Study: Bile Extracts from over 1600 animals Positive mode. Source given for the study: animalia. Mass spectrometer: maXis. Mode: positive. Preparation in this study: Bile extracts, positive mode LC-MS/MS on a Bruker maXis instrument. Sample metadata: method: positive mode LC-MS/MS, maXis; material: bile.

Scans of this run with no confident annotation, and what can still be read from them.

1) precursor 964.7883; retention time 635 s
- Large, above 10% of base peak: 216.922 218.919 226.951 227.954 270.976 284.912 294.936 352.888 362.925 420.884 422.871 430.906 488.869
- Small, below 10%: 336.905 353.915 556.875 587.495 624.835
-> Reads as salt cluster ion (C13H13O26ClNa15+). A better scan would help confirm this.

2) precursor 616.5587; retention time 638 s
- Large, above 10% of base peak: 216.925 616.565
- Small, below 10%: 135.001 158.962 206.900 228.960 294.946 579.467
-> Tentative composition C40H74NO3+. A better scan would help confirm this.

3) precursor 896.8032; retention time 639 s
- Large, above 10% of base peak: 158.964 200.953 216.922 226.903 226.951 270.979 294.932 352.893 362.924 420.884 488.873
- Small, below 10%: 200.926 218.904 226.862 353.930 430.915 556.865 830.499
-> Reads as salt cluster ion (C11H13N2O26Na10K2+).

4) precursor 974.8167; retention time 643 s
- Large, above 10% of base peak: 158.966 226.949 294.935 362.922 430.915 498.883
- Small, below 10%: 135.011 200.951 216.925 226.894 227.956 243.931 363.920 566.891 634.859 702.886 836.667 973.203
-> Reads as salt cluster ion (C14H14O28Na15+).

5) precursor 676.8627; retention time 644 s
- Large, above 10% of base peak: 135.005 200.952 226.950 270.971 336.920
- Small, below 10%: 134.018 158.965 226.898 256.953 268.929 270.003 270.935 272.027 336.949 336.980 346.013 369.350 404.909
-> Likely inorganic or metal-containing ion.

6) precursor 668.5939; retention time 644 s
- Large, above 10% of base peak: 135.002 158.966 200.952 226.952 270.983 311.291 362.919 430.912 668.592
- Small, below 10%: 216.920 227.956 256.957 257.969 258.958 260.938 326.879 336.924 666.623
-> Tentative composition C44H78NO3+. A better scan would help confirm this. Much of the strong signal is not assigned to this ion.

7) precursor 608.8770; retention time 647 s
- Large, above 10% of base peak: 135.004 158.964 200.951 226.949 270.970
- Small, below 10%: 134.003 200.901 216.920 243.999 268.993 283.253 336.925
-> Likely inorganic or metal-containing ion.

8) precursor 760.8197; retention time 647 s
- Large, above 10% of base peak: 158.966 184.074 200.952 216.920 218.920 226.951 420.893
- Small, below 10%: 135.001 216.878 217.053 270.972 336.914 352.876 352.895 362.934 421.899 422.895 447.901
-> Reads as salt cluster ion (C10H10O20ClNa12+).
